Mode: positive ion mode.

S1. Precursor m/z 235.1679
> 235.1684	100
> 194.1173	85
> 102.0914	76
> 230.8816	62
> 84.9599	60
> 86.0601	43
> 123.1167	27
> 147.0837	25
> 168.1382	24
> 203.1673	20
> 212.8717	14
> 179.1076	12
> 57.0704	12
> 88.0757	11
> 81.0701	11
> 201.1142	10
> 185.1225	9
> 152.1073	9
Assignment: Best ion formula, uncertain: C15H23O2+. This scan alone may not settle the call. Much of the strong signal is not assigned to this ion. Retention time: 1.8 min.

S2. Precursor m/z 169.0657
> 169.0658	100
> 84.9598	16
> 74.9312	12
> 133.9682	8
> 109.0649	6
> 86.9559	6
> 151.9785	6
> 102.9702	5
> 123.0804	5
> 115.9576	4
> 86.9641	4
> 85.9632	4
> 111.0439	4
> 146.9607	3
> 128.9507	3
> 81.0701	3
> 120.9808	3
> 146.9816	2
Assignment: Best ion formula, uncertain: C7H14NaOS+. Another ion of the same compound would help confirm this. Retention time: 1.8 min.

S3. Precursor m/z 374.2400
> 87.0442	100 <C4H7O2+>
> 131.0703	26 <C6H11O3+>
> 89.0597	12 <C4H9O2+>
> 219.1233	12
> 175.0967	3
> 113.0601	3
> 307.1768	3
> 73.0289	3
> 133.0866	3
> 80.9485	2
Assignment: Best ion formula, uncertain: C15H36NO9+. Retention time: 1.8 min.
Possible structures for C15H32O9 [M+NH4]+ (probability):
COC(O)COCCOCCOCCOCCOCCOCCO: 41%
not listed: 59%

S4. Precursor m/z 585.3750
> 102.0914	100 <C5H12NO+>
> 202.1074	55 <C9H16NO4+>
> 585.3752	39 <C30H53N2O9+ (precursor)>
> 123.1168	19 <C9H15+>
> 84.0809	11 <C5H10N+>
> 284.1855	9 <C15H26NO4+>
> 145.0497	7 <C6H9O4+>
> 184.1694	6 <C11H22NO+>
> 302.1957	5 <C15H28NO5+>
> 128.1071	5 <C7H14NO+>
> 81.0700	5 <C6H9+>
> 385.2704	4
> 485.3592	3
> 103.0947	3
> 402.2119	3
Assignment: Best ion formula, uncertain: C30H53N2O9+. Retention time: 1.8 min.
Possible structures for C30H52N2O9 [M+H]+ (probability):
CC1(C)CC(OC(=O)CCC(=O)OC2CC(C)(C)N(CCOC(=O)CCC(=O)O)C(C)(C)C2)CC(C)(C)N1CCO (in silico): 10%
not listed: 90%

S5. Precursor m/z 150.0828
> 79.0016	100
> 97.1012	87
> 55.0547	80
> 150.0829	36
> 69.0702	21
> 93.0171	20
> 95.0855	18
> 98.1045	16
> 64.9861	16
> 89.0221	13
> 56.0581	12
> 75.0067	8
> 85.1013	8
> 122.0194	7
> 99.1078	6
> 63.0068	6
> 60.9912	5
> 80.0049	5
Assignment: No confident formula. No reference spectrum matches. Retention time: 1.8 min.

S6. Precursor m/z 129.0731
> 129.0733	100 <C7H13S+ (precursor)>
> 88.9526	85
> 95.0855	63 <C7H11+ (H2S lost)>
> 87.0264	54 <C4H7S+ (C3H6 lost)>
> 69.0702	50 <C5H9+ (C2H4S lost)>
> 83.0856	47 <C6H11+ (CH2S lost)>
> 86.0065	37
> 97.0077	37
> 55.0547	31 <C4H7+ (C3H6S lost)>
> 67.0546	18 <C5H7+ (C2H6S lost)>
> 58.9955	15 <C2H3S+ (C5H10 lost)>
> 110.0318	14
> 106.9632	14
> 61.0111	13 <C2H5S+ (C5H8 lost)>
> 111.9683	12
> 88.9370	11
> 111.0806	10
> 83.0492	10
Assignment: Ion formula C7H13S+; adduct and structure open. Retention time: 1.8 min.

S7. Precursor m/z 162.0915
> 162.0915	100 <C10H12NO+ (precursor)>
> 144.0809	43 <C10H10N+ (H2O lost)>
> 147.0680	24 <C9H9NO+•>
> 139.9822	23
> 84.9598	9
> 116.9661	9
> 69.0703	5 <C5H9+ (C5H3NO lost)>
> 77.0058	4
> 80.9452	4
> 102.9704	3
> 113.9635	3
> 138.9857	3
> 55.0547	2 <C4H7+ (C6H5NO lost)>
> 145.0847	2
> 134.0963	2 <C9H12N+ (CO lost)>
> 131.9741	2
> 62.9904	1
> 109.1012	1
Assignment: C10H12NO+; most likely C10H11NO as [M+H]+. No structure assigned. Retention time: 1.8 min.
Possible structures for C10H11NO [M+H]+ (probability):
2,3-dimethylindol-3-ol, CC1=Nc2ccccc2C1(C)O: 29%
3,3-dimethyl-1H-indol-2-one, CC1(C)C(=O)Nc2ccccc21: 10%
not listed: 61%

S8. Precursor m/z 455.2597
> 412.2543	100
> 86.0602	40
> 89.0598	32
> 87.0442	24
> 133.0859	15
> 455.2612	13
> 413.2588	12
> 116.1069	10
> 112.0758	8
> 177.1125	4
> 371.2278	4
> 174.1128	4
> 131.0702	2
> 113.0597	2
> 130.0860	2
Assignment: Precursor loses HNCO to 412.2543. By mass alone: 112.0758 C6H10NO+, 89.0598 C4H9O2+, 87.0442 C4H7O2+, 86.0602 C4H8NO+. Possible markers: 89.0598 (polyethylene glycol unit). Formula candidates: C19H39N2O10+, score 0.27. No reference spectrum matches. Retention time: 1.8 min.

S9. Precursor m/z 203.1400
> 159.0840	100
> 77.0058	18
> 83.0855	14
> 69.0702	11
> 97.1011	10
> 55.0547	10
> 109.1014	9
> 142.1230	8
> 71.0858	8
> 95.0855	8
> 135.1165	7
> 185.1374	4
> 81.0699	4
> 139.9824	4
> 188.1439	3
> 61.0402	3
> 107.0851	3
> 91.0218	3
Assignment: By mass alone: 142.1230 C8H16NO+, 135.1165 C10H15+, 109.1014 C8H13+, 97.1011 C7H13+, 95.0855 C7H11+, 83.0855 C6H11+, 71.0858 C5H11+, 69.0702 C5H9+, 55.0547 C4H7+. No confident formula. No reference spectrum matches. Retention time: 1.8 min.

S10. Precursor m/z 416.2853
> 89.0598	100 <C4H9O2+>
> 133.0860	83 <C6H13O3+>
> 371.2278	47 <C16H35O9+ (C2H7N lost)>
> 177.1123	29 <C8H17O4+>
> 416.2853	10 <C18H42NO9+ (precursor)>
> 283.1750	6 <C12H27O7+ (C6H15NO2 lost)>
> 372.2310	4
> 87.0441	4 <C4H7O2+>
> 221.1389	4 <C10H21O5+ (C8H21NO4 lost)>
> 327.2011	4 <C14H31O8+ (C4H11NO lost)>
> 134.0895	3
> 90.0627	2
> 107.0702	2
> 239.1494	2
> 131.0704	2
Assignment: C18H42NO9+; most likely C18H38O9 as [M+NH4]+. No structure assigned. Retention time: 1.8 min.
Possible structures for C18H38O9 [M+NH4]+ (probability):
3,6,9,12,15,18,21,24-octaoxahexacosan-1-ol, CCOCCOCCOCCOCCOCCOCCOCCOCCO: 41%
not listed: 59%

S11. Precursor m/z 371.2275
> 89.0598	100 <C4H9O2+>
> 133.0860	52 <C6H13O3+>
> 177.1123	11 <C8H17O4+ (C8H18O5 lost)>
> 87.0442	4
> 99.0440	3
> 371.2284	2 <C16H35O9+ (precursor)>
Assignment: [M+H]+ of C16H34O9, probably Octaethylene glycol, OCCOCCOCCOCCOCCOCCOCCOCCO. Retention time: 1.8 min.
Possible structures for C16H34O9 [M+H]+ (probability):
Octaethylene glycol, OCCOCCOCCOCCOCCOCCOCCOCCO: 74%
not listed: 26%

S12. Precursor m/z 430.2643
> 103.0390	100 <C4H7O3+>
> 89.0598	93 <C4H9O2+>
> 87.0441	87 <C4H7O2+>
> 133.0860	65 <C6H13O3+>
> 385.2072	28 <C16H33O10+ (C2H7N lost)>
> 430.2651	22 <C18H40NO10+ (precursor)>
> 131.0700	13 <C6H11O3+>
> 216.1236	13 <C10H18NO4+>
> 147.0650	12 <C6H11O4+>
> 175.0974	11 <C8H15O4+>
> 177.1125	10 <C8H17O4+>
> 191.0923	9 <C8H15O5+>
> 235.1190	9 <C10H19O6+ (C8H21NO4 lost)>
> 240.1948	6
> 214.8667	6
> 89.1124	6
> 107.0703	5 <C4H11O3+>
> 299.3565	5
Assignment: Tentatively CCOC(=O)COCCOCCOCCOCCOCCOCCOCCO (C18H36O10, [M+NH4]+). Retention time: 1.8 min.
Possible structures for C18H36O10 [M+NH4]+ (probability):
CCOC(=O)COCCOCCOCCOCCOCCOCCOCCO: 68%
COC(=O)CCOCCOCCOCCOCCOCCOCCOCCO: 5%
not listed: 27%

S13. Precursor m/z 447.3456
> 87.0441	100 <C4H7O2+>
> 89.0598	26
> 131.0708	20 <C6H11O3+>
> 133.0868	18
> 113.0600	7 <C6H9O2+>
> 129.0554	7 <C6H9O3+>
> 123.1168	6 <C9H15+>
> 246.1344	6
> 175.0974	6 <C8H15O4+>
> 102.0919	5
> 250.8328	5
> 95.0492	5 <C6H7O+>
> 396.6943	4
> 426.1684	4
> 134.8789	4
> 57.9369	3
> 73.0288	3
Assignment: Best ion formula, uncertain: C28H47O4+. This scan alone may not settle the call. Retention time: 1.8 min.

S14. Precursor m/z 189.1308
> 147.0840	100 <C7H15OS+ (C3H6 lost)>
> 148.0874	19
> 77.0058	11 <C2H5OS+ (C8H16 lost)>
> 189.1306	11 <C10H21OS+ (precursor)>
> 97.1012	10 <C7H13+ (C3H8OS lost)>
> 55.0548	7 <C4H7+ (C6H14OS lost)>
> 149.0796	6
> 62.9903	4
> 83.0857	4
> 69.0703	4
> 166.9433	3
> 91.0214	3
> 95.0857	2
Assignment: C10H21OS+; most likely C10H20OS as [M+H]+. No structure assigned. Retention time: 1.8 min.
Possible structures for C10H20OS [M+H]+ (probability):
CCCCCCCCCC=S=O (in silico): 8%
C=CC[S+]([O-])CCCCCCC (in silico): 3%
not listed: 89%

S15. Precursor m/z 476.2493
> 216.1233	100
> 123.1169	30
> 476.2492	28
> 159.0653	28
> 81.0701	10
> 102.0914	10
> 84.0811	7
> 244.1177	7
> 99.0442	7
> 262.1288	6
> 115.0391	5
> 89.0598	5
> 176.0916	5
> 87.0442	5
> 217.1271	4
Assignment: Formula candidates: C22H38NO10+, score 0.86. If C22H38NO10+: peaks explained: 262.1288 C11H20NO6+, 244.1177 C11H18NO5+, 216.1233 C10H18NO4+, 176.0916 C7H14NO4+, 159.0653 C7H11O4+, 123.1169 C9H15+, 115.0391 C5H7O3+, 99.0442 C5H7O2+, 89.0598 C4H9O2+, 87.0442 C4H7O2+, 81.0701 C6H9+. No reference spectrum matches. Retention time: 1.9 min.

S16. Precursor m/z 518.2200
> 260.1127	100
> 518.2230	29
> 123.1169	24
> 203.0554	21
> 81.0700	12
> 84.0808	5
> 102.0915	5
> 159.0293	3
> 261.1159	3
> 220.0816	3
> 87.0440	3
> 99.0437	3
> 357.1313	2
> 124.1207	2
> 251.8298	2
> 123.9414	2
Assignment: By mass alone: 123.1169 C9H15+, 84.0808 C5H10N+, 81.0700 C6H9+. Formula candidates: C27H36NO7S+, score 0.42. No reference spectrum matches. Retention time: 1.9 min.

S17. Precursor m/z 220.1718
> 74.0967	100 <C4H12N+ (C10H10O lost)>
> 220.1699	38 <C14H22NO+ (precursor)>
> 81.0700	22 <C6H9+ (C8H13NO lost)>
> 123.1169	19 <C9H15+ (C5H7NO lost)>
> 191.1307	9
> 164.1082	7
> 178.1237	7 <C11H16NO+ (C3H6 lost)>
> 177.1155	6
> 205.1471	6
> 69.0705	6 <C5H9+ (C9H13NO lost)>
> 67.0549	5 <C5H7+ (C9H15NO lost)>
> 121.1020	5 <C9H13+ (C5H9NO lost)>
> 146.9873	5
> 202.1240	5
> 102.0917	3
> 83.0860	2
> 192.1391	2
> 95.0857	2
Assignment: C14H22NO+; most likely C14H21NO as [M+H]+. No structure assigned. Retention time: 1.9 min.

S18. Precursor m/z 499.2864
> 456.2809	100 <C21H38N5O6+ (HNCO lost)>
> 89.0598	50 <C4H9O2+>
> 86.0602	38 <C4H8NO+>
> 87.0441	26 <C4H7O2+>
> 133.0864	20 <C6H13O3+>
> 116.1071	19 <C6H14NO+>
> 102.0913	17 <C5H12NO+>
> 499.2881	16 <C22H39N6O7+ (precursor)>
> 112.0761	10 <C6H10NO+>
> 457.2849	9
> 453.2047	5
> 177.1126	4 <C8H17O4+>
> 123.1179	4 <C9H15+>
> 113.0602	4
> 198.1490	3
> 102.0553	3
> 184.1714	3
> 282.2351	3
Assignment: Best ion formula, uncertain: C22H39N6O7+. This scan alone may not settle the call. Retention time: 1.9 min.

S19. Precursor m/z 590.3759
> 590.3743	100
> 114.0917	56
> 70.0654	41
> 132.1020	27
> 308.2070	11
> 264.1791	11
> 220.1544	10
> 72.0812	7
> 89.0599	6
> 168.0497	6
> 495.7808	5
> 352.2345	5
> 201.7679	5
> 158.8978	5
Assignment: By mass alone: 132.1020 C6H14NO2+, 114.0917 C6H12NO+, 89.0599 C4H9O2+, 72.0812 C4H10N+, 70.0654 C4H8N+. Possible markers: 70.0654 (proline immonium). Formula candidates: C26H56NO13+, score 0.41. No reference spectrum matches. Retention time: 1.9 min.

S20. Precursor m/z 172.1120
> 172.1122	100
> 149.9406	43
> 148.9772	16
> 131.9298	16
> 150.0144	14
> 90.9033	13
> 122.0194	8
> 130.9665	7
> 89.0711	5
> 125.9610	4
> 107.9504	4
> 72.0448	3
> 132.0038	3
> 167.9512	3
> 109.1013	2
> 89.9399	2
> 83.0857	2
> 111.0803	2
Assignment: Best ion formula, uncertain: C12H14N+. Another ion of the same compound would help confirm this. Much of the strong signal is not assigned to this ion. Retention time: 1.9 min.

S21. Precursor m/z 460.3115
> 89.0598	100 <C4H9O2+>
> 133.0860	81 <C6H13O3+>
> 415.2542	30 <C18H39O10+ (C2H7N lost)>
> 177.1123	27 <C8H17O4+>
> 460.3124	10 <C20H46NO10+ (precursor)>
> 87.0441	5 <C4H7O2+>
> 221.1387	4 <C10H21O5+>
> 327.2013	3
> 283.1751	3
> 371.2270	3
> 131.0703	3
> 447.3474	2
> 239.1489	2
> 134.0894	2
Assignment: Tentatively PEG-10EO, CCOCCOCCOCCOCCOCCOCCOCCOCCOCCO (C20H42O10, [M+NH4]+). Retention time: 1.9 min.
Possible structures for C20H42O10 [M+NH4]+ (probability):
PEG-10EO, CCOCCOCCOCCOCCOCCOCCOCCOCCOCCO: 55%
not listed: 45%

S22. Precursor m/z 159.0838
> 159.0840	100 <C8H15OS+ (precursor)>
> 109.1013	36 <C8H13+ (H2OS lost)>
> 77.0058	17 <C2H5OS+ (C6H10 lost)>
> 67.0546	8 <C5H7+ (C3H8OS lost)>
> 97.1013	5 <C7H13+ (CH2OS lost)>
> 107.0856	3 <C8H11+ (H4OS lost)>
> 83.0857	3 <C6H11+ (C2H4OS lost)>
> 62.9903	3 <CH3OS+ (C7H12 lost)>
> 141.0733	2 <C8H13S+ (H2O lost)>
> 128.9508	2
> 55.9349	2
> 76.9282	2
> 110.1045	2
> 79.0544	2 <C6H7+ (C2H8OS lost)>
> 146.9615	1
> 135.9456	1
> 81.0700	1
> 55.0547	1
Assignment: C8H15OS+; most likely C8H14OS as [M+H]+. No structure assigned. Retention time: 1.9 min.
Possible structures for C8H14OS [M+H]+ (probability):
1-oxido-4-propan-2-ylidenethian-1-ium, CC(C)=C1CC[S+]([O-])CC1: 5%
O=S=CCC1CCCCC1 (in silico): 5%
not listed: 90%

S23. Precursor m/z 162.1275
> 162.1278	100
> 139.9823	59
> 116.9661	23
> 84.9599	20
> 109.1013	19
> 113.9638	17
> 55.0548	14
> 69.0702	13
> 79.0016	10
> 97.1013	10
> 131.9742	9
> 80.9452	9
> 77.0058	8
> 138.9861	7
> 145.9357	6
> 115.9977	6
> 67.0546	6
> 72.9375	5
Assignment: Ion formula C11H16N+; adduct and structure open. This scan alone may not settle the call. Retention time: 1.9 min.

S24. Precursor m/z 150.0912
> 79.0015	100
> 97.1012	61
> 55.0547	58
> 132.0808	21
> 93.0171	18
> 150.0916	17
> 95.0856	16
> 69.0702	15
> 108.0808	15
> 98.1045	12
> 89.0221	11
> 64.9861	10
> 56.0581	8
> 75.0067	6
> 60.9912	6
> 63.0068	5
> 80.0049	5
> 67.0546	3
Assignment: C9H12NO+; most likely C9H11NO as [M+H]+. No structure assigned. Retention time: 1.9 min.

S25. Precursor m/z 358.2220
> 144.1021	100 <C7H14NO2+>
> 358.2253	46 <C18H32NO6+ (precursor)>
> 123.1171	40 <C9H15+>
> 103.0753	32 <C5H11O2+>
> 87.0442	27 <C4H7O2+>
> 89.0599	20 <C4H9O2+>
> 133.0858	18 <C6H13O3+>
> 202.1078	17 <C9H16NO4+ (C9H16O2 lost)>
> 216.1234	17 <C10H18NO4+ (C8H14O2 lost)>
> 59.0496	16 <C3H7O+>
> 311.0844	8
> 81.0702	7 <C6H9+>
> 80.9481	7
> 147.1013	6 <C7H15O3+>
> 326.6760	5
> 311.9274	5
> 230.8821	4
> 311.9721	4
Assignment: Best ion formula, uncertain: C18H32NO6+. Retention time: 1.9 min.

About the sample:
Source given for the study: environmental samples
MS platform: Q Exactive
Preparation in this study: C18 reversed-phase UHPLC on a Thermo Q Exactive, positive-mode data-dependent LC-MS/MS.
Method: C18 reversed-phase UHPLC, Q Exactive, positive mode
Data set: EMP 500 Metabolomics
Repository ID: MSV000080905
